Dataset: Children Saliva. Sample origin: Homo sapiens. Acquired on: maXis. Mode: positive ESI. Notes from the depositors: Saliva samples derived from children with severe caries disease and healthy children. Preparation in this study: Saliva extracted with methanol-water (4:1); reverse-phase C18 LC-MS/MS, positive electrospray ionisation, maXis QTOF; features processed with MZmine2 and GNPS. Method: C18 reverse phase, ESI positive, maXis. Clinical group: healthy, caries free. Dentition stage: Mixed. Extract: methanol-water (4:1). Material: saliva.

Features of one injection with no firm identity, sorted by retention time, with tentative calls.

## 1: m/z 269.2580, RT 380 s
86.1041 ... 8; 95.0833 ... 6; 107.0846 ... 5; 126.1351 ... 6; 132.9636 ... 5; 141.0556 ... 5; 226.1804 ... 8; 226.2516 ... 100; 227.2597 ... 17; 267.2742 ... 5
Best ion formula, uncertain: C16H33N2O+. This scan alone may not settle the call.
Annotated peaks: 107.0846: C8H11+ | 226.2516: C15H32N+ (loss of HNCO)

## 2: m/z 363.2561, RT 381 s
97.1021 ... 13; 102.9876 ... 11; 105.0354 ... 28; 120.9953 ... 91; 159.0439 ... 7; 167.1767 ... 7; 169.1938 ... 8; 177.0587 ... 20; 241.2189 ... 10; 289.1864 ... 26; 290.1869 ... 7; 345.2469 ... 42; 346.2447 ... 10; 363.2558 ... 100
Best ion formula, uncertain: C19H39O4S+. This spectrum alone may not be enough to confirm it.
Annotated peaks: 97.1021: C7H13+ | 120.9953: C3H5O3S+ | 169.1938: C12H25+ | 177.0587: C7H13O3S+ | 345.2469: C19H37O3S+ (loss of H2O) | 363.2558: C19H39O4S+ precursor

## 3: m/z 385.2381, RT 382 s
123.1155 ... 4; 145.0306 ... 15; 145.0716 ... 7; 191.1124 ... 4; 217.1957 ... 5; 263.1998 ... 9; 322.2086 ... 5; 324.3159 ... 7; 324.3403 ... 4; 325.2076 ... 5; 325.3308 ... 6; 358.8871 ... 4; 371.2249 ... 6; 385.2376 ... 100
Best ion formula, uncertain: C24H33O4+. This scan alone may not settle the call.

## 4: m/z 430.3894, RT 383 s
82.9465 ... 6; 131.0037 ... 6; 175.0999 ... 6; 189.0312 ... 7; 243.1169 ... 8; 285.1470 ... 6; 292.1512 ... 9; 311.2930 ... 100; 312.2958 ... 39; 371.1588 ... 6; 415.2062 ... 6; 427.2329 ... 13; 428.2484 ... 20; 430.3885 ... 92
Best ion formula, uncertain: C25H52NO4+.
Annotated peaks: 311.2930: C20H39O2+ | 430.3885: C25H52NO4+ precursor

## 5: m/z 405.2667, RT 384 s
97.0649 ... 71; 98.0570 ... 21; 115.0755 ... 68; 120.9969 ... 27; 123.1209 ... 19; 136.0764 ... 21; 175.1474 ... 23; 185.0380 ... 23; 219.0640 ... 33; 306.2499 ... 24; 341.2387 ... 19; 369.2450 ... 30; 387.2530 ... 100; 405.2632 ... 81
Best ion formula, uncertain: C24H37O5+. This spectrum alone may not be enough to confirm it.

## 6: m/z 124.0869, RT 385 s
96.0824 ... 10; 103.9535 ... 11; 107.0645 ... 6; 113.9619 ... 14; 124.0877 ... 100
Best ion formula, uncertain: C6H10N3+. This scan alone may not settle the call.

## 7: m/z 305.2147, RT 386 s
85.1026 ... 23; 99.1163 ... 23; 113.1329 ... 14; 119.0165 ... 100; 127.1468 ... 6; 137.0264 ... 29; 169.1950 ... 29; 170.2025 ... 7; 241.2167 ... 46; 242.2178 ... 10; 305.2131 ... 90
Likely formula C16H32O3S ([M+H]+, ion C16H33O3S+).
Annotated peaks: 99.1163: C7H15+ | 113.1329: C8H17+ | 119.0165: C4H7O2S+ | 137.0264: C4H9O3S+ | 169.1950: C12H25+ | 241.2167: C15H29O2+ (loss of CH4OS) | 305.2131: C16H33O3S+ precursor

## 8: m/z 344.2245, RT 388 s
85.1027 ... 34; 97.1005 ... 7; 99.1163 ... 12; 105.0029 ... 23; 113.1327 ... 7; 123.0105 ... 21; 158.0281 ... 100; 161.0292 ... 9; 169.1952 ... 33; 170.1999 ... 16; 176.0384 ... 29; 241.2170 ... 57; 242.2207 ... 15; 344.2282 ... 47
Best ion formula, uncertain: C18H34NO3S+. This scan alone may not settle the call.
